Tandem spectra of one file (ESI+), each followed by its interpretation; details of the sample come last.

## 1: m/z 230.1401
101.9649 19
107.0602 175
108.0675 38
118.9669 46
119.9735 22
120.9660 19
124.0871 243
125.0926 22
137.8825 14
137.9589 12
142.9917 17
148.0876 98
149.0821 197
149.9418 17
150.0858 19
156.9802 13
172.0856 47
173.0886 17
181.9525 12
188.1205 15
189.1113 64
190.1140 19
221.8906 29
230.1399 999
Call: Ion formula probably C12H16N5+. This scan alone may not settle the call. Confidence 0.80. Retention time: 12.4 min.
Assigned peaks: 107.0602 C6H7N2+ (loss of C6H9N3); 108.0675 C6H8N2+•; 124.0871 C6H10N3+ (loss of C6H6N2); 148.0876 C8H10N3+ (loss of C4H6N2); 149.0821 C7H9N4+ (loss of C5H7N); 230.1399 C12H16N5+ (precursor)

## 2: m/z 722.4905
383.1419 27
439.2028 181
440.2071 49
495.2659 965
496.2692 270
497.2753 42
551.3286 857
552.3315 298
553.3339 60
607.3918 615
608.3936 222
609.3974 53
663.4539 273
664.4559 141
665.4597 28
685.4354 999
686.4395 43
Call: No confident formula. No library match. Retention time: 9.8 min.

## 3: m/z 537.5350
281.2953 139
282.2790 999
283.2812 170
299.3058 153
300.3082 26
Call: [M+H]+ of C34H68N2O2; a weak lead is N-[2-(hexadecanoylamino)ethyl]hexadecanamide, CCCCCCCCCCCCCCCC(=O)NCCNC(=O)CCCCCCCCCCCCCCC or something close to it. Class: Fatty Acyls. Confidence 0.55. Retention time: 9.8 min.
Candidates for C34H68N2O2 [M+H]+, with the chance of each: N-[2-(hexadecanoylamino)ethyl]hexadecanamide, CCCCCCCCCCCCCCCC(=O)NCCNC(=O)CCCCCCCCCCCCCCC 0.55; something else 0.45
Assigned peaks: 281.2953 C18H37N2+; 282.2790 C18H36NO+; 299.3058 C18H39N2O+

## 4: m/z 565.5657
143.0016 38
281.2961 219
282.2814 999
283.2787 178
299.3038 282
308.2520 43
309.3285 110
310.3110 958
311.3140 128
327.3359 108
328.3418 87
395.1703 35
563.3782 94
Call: Ion formula probably C36H73N2O2+. This spectrum alone may not be enough to confirm it. Retention time: 10.6 min.

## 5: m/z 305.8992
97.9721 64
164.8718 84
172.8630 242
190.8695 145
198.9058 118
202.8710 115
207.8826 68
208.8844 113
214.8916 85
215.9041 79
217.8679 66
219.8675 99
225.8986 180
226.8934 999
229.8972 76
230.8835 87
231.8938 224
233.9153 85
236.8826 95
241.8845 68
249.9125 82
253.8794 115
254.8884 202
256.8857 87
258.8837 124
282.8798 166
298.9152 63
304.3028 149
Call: Likely inorganic or metal-containing ion. Confidence 0.65. Retention time: 12.4 min.

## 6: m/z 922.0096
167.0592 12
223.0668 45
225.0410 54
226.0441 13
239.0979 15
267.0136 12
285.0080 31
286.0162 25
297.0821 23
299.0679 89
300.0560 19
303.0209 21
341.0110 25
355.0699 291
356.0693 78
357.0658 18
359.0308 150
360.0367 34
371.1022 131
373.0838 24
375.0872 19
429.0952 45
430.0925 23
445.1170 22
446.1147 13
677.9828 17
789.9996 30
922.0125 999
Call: Likely siloxane background ion. Confidence 0.95. Retention time: 9.7 min.

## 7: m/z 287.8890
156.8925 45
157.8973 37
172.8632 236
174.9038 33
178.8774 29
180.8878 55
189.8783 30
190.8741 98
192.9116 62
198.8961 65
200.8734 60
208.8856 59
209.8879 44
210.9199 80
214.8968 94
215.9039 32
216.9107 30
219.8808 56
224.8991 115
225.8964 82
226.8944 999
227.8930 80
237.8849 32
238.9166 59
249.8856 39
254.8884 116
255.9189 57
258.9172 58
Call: Likely inorganic or metal-containing ion. Confidence 0.80. Retention time: 12.7 min.

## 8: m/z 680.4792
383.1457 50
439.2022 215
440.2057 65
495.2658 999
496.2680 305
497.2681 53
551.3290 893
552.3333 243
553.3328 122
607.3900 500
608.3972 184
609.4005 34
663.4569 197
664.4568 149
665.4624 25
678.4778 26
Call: [M+NH4]+ of C42H63O4P, probably Tris(2,4-di-tert-butylphenyl)phosphate, CC(C)(C)c1ccc(OP(=O)(Oc2ccc(C(C)(C)C)cc2C(C)(C)C)Oc2ccc(C(C)(C)C)cc2C(C)(C)C)c(C(C)(C)C)c1. Class: Organic phosphoric acids and derivatives. Confidence 0.80. Retention time: 9.8 min.
Candidates for C42H63O4P [M+NH4]+, with the chance of each: Tris(2,4-di-tert-butylphenyl)phosphate, CC(C)(C)c1ccc(OP(=O)(Oc2ccc(C(C)(C)C)cc2C(C)(C)C)Oc2ccc(C(C)(C)C)cc2C(C)(C)C)c(C(C)(C)C)c1 0.80; something else 0.20
Assigned peaks: 439.2022 C26H32O4P+; 495.2658 C30H40O4P+ (loss of C12H27N); 551.3290 C34H48O4P+ (loss of C8H19N); 607.3900 C38H56O4P+ (loss of C4H11N); 608.3972 C38H57O4P+•

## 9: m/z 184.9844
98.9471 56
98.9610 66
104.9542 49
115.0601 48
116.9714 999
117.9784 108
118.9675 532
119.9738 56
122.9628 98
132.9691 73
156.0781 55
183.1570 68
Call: Likely inorganic or metal-containing ion. Confidence 0.80. Retention time: 11.7 min.

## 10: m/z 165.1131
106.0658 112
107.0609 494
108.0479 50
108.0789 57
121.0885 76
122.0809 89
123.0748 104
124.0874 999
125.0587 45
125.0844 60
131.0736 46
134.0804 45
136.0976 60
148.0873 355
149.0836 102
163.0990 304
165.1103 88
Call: Ion formula C8H13N4+; adduct and structure open. This scan alone may not settle the call. Confidence 0.96. Retention time: 12.2 min.
Assigned peaks: 106.0658 C7H8N+ (loss of CH5N3); 107.0609 C6H7N2+ (loss of C2H6N2); 124.0874 C6H10N3+ (loss of C2H3N); 148.0873 C8H10N3+ (loss of NH3)

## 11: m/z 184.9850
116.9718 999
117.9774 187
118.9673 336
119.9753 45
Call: Likely inorganic or metal-containing ion. Confidence 0.80. Retention time: 11.9 min.

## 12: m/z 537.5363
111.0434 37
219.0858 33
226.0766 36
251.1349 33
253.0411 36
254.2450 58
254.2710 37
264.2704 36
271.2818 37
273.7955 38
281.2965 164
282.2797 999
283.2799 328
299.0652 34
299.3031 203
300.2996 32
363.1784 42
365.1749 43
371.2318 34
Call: Likely formula C34H68N2O2 ([M+H]+, ion C34H69N2O2+). This scan alone may not settle the call. Confidence 0.72. Retention time: 9.5 min.
Candidates for C34H68N2O2 [M+H]+, with the chance of each: N-[2-(hexadecanoylamino)ethyl]hexadecanamide, CCCCCCCCCCCCCCCC(=O)NCCNC(=O)CCCCCCCCCCCCCCC 0.25; 2-hexyl-N-[2-(2-hexyldecanoylamino)ethyl]decanamide, CCCCCCCCC(CCCCCC)C(=O)NCCNC(=O)C(CCCCCC)CCCCCCCC 0.04; something else 0.71
Assigned peaks: 282.2797 C18H36NO+

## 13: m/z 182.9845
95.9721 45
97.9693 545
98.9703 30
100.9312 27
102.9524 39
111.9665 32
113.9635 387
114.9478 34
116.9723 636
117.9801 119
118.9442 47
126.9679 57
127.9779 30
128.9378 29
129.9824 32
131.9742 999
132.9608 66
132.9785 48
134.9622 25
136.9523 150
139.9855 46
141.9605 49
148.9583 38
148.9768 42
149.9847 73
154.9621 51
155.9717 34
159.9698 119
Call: Likely inorganic or metal-containing ion. Confidence 0.80. Retention time: 12.4 min.

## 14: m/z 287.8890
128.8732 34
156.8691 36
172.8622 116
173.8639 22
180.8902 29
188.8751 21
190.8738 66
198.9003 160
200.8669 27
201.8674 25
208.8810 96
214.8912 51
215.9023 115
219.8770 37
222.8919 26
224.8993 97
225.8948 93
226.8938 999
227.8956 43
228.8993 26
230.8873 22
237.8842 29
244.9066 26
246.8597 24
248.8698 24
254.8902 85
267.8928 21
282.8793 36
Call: Likely inorganic or metal-containing ion. Confidence 0.80. Retention time: 12.4 min.

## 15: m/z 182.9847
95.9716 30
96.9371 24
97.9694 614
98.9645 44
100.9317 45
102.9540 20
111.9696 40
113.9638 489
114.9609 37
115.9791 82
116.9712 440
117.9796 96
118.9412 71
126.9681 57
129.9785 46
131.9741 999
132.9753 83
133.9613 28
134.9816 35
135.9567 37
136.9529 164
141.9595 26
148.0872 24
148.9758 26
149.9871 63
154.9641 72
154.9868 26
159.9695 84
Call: Likely inorganic or metal-containing ion. Confidence 0.80. Retention time: 12.4 min.

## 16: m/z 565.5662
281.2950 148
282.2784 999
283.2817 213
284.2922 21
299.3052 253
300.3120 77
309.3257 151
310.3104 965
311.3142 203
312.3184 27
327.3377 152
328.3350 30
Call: Likely N-[2-(hexadecanoylamino)ethyl]octadecanamide, CCCCCCCCCCCCCCCCCC(=O)NCCNC(=O)CCCCCCCCCCCCCCC or a close isomer (C36H72N2O2, [M+H]+). Confidence 0.73. Retention time: 10.7 min.
Candidates for C36H72N2O2 [M+H]+, with the chance of each: N-[2-(hexadecanoylamino)ethyl]octadecanamide, CCCCCCCCCCCCCCCCCC(=O)NCCNC(=O)CCCCCCCCCCCCCCC 0.73; something else 0.27
Assigned peaks: 281.2950 C18H37N2+; 282.2784 C18H36NO+; 299.3052 C18H39N2O+; 309.3257 C20H41N2+; 310.3104 C20H40NO+; 327.3377 C20H43N2O+

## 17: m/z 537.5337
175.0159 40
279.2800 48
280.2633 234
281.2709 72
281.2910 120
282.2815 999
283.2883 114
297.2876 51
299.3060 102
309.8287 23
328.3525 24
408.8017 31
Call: Ion formula probably C34H69N2O2+. This scan alone may not settle the call. Retention time: 9.7 min.

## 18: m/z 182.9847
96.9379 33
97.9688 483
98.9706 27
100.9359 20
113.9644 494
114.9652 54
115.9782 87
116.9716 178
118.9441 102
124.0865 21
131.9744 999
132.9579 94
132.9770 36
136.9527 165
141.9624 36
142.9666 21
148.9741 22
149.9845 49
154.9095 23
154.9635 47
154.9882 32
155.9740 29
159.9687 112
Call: Likely inorganic or metal-containing ion. Confidence 0.80. Retention time: 12.5 min.

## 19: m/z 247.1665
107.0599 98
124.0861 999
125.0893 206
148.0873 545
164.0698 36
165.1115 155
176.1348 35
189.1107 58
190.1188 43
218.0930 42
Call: Ion formula probably C12H19N6+. Confidence 0.74. Retention time: 12.2 min.
Assigned peaks: 107.0599 C6H7N2+ (loss of C6H12N4); 124.0861 C6H10N3+ (loss of C6H9N3); 148.0873 C8H10N3+ (loss of C4H9N3)

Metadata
Species named by the depositors: Chordata
Acquired on: maXis
Material: feces (bile acid extract)
Health: no disease reported
Extract: methanol (100%)
Method: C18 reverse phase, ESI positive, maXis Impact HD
Animal group: amphibian
Data set: TEST Bile Acids
Keywords: Bile Acids
Repository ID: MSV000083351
